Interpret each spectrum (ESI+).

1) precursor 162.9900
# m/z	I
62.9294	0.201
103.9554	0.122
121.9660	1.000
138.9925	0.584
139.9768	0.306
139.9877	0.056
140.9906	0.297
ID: Likely inorganic or metal-containing ion. (p = 0.80). Retention 11.8 min.

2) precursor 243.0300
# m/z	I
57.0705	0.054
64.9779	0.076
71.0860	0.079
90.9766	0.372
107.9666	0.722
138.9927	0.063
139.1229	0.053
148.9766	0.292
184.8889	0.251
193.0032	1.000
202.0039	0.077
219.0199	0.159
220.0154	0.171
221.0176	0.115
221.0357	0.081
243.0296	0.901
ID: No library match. No confident formula. Retention 11.8 min.

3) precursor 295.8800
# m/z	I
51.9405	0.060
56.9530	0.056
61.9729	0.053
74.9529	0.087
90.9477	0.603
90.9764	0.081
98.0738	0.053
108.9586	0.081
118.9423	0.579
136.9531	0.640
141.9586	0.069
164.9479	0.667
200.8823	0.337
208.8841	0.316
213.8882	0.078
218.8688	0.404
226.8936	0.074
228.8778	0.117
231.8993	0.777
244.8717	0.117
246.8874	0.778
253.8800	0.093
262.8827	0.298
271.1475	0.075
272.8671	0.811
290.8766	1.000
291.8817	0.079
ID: Likely inorganic or metal-containing ion. (p = 0.80). Retention 11.9 min.

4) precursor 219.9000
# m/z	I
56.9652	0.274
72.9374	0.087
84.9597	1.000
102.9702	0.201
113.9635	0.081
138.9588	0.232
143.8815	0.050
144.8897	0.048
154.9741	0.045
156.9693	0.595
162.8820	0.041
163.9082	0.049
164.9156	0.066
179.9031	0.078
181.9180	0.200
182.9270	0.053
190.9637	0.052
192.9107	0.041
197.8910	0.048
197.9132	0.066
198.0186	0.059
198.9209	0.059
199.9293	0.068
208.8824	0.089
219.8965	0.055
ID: Likely inorganic or metal-containing ion. (p = 0.80). Retention 12.1 min.

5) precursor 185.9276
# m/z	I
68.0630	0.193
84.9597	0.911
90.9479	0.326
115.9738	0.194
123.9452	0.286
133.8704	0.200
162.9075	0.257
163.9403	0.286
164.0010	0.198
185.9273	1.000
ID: Likely inorganic or metal-containing ion. (p = 0.65). Retention 12.3 min.

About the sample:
Organism: Rattus norvegicus
MS platform: Q Exactive
Sample metadata: setting: site MI; method: C18 reverse phase, positive mode, Q Exactive; material: cecum; extract: 50% MeOH
Project: CMI - SEED - Cecum Metabolomics
Tags: rat, cecum, SEED, CMI
